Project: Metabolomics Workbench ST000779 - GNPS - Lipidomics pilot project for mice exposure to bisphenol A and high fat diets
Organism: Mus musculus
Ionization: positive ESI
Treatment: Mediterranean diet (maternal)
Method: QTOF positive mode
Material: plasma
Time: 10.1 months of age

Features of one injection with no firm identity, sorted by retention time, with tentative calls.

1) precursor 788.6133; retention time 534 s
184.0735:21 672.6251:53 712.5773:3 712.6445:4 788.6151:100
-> Ion formula probably C44H87NO8P+.

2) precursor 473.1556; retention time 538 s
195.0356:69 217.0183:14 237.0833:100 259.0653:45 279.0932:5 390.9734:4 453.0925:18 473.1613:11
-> Possibly a dimer of the ion at 237.0833. Formula candidates: C21H30O10P+, score 0.21. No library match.

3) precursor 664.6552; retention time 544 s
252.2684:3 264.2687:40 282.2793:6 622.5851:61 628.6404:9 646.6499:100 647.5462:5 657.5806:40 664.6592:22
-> A weak lead: Cer 43:1;O2, C43H85NO3, [M+H]+. Confidence 0.56.
Annotated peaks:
264.2687: C18H34N+
282.2793: C18H36NO+
628.6404: C43H82NO+ loss of 2 H2O
646.6499: C43H84NO2+ loss of H2O
664.6592: precursor

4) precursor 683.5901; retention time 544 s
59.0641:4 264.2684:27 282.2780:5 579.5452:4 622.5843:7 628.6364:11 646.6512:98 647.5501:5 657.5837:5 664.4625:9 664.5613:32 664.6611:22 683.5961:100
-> Reads as inorganic or metal-containing ion. Confidence 0.80.

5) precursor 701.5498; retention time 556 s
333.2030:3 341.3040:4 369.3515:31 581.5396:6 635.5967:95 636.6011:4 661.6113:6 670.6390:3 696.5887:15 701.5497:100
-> Ion formula probably C45H74NaO4+. This ion alone may not settle the call.

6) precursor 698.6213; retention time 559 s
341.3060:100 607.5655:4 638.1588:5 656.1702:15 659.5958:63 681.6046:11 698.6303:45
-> Formula candidates: C42H85NO4P+, score 0.18. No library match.

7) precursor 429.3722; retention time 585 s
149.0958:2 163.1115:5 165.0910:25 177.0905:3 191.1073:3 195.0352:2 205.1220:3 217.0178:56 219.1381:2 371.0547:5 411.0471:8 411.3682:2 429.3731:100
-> Ion formula C29H49O2+; adduct and structure open. This scan alone may not settle the call.

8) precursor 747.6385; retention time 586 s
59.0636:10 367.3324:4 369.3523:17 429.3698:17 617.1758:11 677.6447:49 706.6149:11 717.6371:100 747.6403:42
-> Ion formula probably C49H83N2O3+. This ion alone may not settle the call.

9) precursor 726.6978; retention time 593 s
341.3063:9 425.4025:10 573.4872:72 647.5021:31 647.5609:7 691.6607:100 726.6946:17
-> Ion formula probably C45H92NO5+.
Annotated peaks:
341.3063: C21H41O3+
425.4025: C27H53O3+
691.6607: C45H87O4+ loss of H2O + NH3
726.6946: precursor

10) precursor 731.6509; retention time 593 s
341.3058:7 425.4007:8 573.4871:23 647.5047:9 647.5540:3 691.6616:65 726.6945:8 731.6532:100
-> Ion formula probably C45H88NaO5+.
Annotated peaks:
341.3058: C21H41O3+
425.4007: C27H53O3+
573.4871: C35H66NaO4+
731.6532: precursor

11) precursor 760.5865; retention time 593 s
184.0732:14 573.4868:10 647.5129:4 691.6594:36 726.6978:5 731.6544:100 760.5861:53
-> Ion formula probably C42H83NO8P+. Some main peaks are unassigned, so the spectrum may be mixed.

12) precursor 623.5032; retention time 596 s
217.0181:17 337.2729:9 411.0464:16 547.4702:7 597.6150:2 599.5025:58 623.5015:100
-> Ion formula probably C41H67O4+.

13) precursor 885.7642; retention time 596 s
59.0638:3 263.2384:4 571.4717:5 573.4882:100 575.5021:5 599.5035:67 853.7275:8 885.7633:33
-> Ion formula probably C55H101N2O6+. This ion alone may not settle the call. Confidence 0.88.
Annotated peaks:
263.2384: C18H31O+
885.7633: precursor

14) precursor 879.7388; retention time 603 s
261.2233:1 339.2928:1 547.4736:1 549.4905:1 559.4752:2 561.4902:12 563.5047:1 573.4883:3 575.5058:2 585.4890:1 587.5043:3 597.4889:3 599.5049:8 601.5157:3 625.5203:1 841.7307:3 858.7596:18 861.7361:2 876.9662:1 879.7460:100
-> Ion formula probably C57H99O6+. Confidence 0.90.
Annotated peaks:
559.4752: C36H63O4+
561.4902: C36H65O4+
573.4883: C37H65O4+
575.5058: C37H67O4+
585.4890: C38H65O4+
587.5043: C38H67O4+
597.4889: C39H65O4+
599.5049: C39H67O4+
625.5203: C41H69O4+
841.7307: C54H97O6+ loss of C3H2
861.7361: C57H97O5+ loss of H2O
879.7460: precursor

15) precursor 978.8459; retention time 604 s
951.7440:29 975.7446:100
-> Ion formula probably C63H112NO6+.
